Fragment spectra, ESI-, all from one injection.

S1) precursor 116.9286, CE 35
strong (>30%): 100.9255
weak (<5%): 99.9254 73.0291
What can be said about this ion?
Likely inorganic or metal-containing ion. Confidence 0.80. Observed at 40 s.

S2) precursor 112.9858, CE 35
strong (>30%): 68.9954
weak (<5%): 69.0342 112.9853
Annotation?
Tentatively Trifluoroacetic acid, O=C(O)C(F)(F)F or a related isomer (C2HF3O2, [M-H]-). Confidence 0.52. The spectrum may be mixed. Observed at 41 s.
Annotated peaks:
68.9954 = CF3-
112.9853 = C2F3O2- (precursor)
Ranked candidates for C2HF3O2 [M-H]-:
Trifluoroacetic acid, O=C(O)C(F)(F)F (0.49)
something else (0.51)

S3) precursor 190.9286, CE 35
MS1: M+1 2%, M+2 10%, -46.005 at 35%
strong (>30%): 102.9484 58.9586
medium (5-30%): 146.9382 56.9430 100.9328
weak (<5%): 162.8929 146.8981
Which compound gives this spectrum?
Likely inorganic or metal-containing ion. Confidence 0.80. Observed at 41 s.

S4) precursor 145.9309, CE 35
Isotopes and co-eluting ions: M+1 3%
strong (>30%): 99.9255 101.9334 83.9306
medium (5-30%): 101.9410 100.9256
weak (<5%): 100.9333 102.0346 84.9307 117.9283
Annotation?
Likely inorganic or metal-containing ion. Confidence 0.80. Observed at 41 s.

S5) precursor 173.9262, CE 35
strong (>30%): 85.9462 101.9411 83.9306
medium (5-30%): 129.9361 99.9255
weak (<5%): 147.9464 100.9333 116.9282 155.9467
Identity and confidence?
Likely inorganic or metal-containing ion. Confidence 0.80. Observed at 41 s.

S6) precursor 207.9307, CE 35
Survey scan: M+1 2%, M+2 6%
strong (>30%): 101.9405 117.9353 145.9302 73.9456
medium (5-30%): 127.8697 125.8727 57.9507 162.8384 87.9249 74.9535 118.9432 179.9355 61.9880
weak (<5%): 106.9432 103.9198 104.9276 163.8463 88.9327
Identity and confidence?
Likely inorganic or metal-containing ion. Confidence 0.80. Observed at 41 s.

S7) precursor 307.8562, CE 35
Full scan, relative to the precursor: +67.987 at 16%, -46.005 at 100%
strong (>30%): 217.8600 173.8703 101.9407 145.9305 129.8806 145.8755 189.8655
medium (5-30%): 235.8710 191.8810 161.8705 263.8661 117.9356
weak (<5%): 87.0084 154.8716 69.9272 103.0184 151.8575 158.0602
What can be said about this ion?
Likely inorganic or metal-containing ion. Confidence 0.80. Observed at 42 s.

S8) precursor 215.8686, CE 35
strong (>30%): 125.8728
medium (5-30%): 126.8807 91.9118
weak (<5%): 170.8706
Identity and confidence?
Likely inorganic or metal-containing ion. Confidence 0.80. Observed at 42 s.

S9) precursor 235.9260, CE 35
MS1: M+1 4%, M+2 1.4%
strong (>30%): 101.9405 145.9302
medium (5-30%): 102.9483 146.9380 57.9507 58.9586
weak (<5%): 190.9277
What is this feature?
Likely inorganic or metal-containing ion. Confidence 0.80. Observed at 42 s.

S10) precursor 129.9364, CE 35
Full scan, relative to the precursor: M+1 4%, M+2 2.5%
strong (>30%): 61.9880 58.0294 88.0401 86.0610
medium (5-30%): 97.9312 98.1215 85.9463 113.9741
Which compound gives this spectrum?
Neutral losses: CO2 to 85.9463. Observed at 42 s.

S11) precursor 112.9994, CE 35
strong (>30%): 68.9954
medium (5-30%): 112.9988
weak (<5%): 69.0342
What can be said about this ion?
Ion formula C3HN2O3-; adduct and structure open. Much of the strong signal is not assigned to this ion. The spectrum may be mixed. Observed at 43 s.

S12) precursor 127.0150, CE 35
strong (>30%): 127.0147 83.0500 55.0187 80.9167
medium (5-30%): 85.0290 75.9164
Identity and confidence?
Likely formula C4H4N2O3 ([M-H]-, ion C4H3N2O3-). The spectrum may be mixed. Observed at 43 s.

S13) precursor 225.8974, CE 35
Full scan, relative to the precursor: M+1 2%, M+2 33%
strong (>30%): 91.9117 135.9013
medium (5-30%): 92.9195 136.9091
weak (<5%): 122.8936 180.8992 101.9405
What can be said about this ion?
Likely inorganic or metal-containing ion. Confidence 0.80. Observed at 43 s.

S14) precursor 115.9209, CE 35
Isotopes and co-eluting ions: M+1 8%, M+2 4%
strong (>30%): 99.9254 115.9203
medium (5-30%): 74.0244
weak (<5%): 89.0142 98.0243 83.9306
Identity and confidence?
Likely inorganic or metal-containing ion. This scan alone may not settle the call. Confidence 0.78. Observed at 43 s.

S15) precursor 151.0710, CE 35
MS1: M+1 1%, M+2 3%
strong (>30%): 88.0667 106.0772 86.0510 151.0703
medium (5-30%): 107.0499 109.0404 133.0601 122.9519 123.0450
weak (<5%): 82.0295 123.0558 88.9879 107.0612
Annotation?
No confident match or formula. Observed at 43 s.

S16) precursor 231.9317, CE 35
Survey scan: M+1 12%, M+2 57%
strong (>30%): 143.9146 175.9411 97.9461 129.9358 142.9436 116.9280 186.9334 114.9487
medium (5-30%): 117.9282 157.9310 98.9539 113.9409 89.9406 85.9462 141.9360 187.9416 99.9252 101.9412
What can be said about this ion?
Likely inorganic or metal-containing ion. Confidence 0.80. Observed at 43 s.

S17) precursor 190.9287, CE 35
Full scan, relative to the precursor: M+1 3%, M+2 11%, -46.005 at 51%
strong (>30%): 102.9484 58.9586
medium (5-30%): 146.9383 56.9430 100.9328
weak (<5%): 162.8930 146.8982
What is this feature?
Likely inorganic or metal-containing ion. Confidence 0.80. Observed at 44 s.

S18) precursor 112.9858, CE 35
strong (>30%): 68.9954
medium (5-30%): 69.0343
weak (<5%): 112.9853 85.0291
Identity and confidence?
Tentatively Trifluoroacetic acid, O=C(O)C(F)(F)F or a related isomer (C2HF3O2, [M-H]-). Class: Carboxylic acids and derivatives. Confidence 0.52. The spectrum may be mixed. Observed at 44 s.
Annotated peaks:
68.9954 = CF3-
112.9853 = C2F3O2- (precursor)
Ranked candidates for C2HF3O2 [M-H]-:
Trifluoroacetic acid, O=C(O)C(F)(F)F (0.49)
something else (0.51)

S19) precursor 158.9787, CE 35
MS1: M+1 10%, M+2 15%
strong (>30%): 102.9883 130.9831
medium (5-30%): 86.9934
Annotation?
Likely magnesium adduct ion: MgC3H3O6-. Confidence 0.86. Observed at 44 s.

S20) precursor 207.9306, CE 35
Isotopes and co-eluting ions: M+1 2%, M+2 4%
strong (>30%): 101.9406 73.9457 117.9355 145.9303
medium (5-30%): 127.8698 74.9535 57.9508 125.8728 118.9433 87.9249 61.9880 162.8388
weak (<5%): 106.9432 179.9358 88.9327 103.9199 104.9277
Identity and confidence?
Likely inorganic or metal-containing ion. Confidence 0.80. Observed at 44 s.

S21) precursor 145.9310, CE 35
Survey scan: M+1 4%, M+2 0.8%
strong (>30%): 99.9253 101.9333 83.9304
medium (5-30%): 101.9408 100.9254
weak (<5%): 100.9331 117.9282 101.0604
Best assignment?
Likely inorganic or metal-containing ion. Confidence 0.80. Observed at 44 s.

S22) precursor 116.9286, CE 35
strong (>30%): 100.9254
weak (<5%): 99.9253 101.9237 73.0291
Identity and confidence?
Likely inorganic or metal-containing ion. Confidence 0.80. Observed at 45 s.

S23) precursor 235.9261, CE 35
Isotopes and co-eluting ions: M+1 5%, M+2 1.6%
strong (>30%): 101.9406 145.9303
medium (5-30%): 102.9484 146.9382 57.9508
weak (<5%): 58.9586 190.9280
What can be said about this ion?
Likely inorganic or metal-containing ion. Confidence 0.80. Observed at 45 s.

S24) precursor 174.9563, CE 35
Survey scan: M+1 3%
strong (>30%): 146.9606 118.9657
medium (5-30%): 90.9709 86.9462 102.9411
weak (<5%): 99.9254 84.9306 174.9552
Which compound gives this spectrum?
Likely calcium adduct ion: CaC3H3O6-. Confidence 0.89. Observed at 45 s.

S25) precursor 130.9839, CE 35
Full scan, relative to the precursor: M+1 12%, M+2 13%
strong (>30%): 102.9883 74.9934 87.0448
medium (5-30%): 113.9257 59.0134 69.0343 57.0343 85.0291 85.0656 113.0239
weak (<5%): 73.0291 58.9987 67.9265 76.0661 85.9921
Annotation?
Neutral losses: CO to 102.9883. Observed at 46 s.

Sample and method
Sample origin: Homo sapiens
Acquired on: Thermo Orbitrap Fusion Lumos Tribrid
This injection: material: pre-infusion CD19 CAR-T cells; clinical group: leukemia; method: reversed-phase negative mode; outcome: Short term responders; sample source: CAR-T cells
Dataset: Immunometabolic determinants of long-term response in preinfusion CAR-T cells of the leukemia patients receiving CD19 CAR T cell therapy
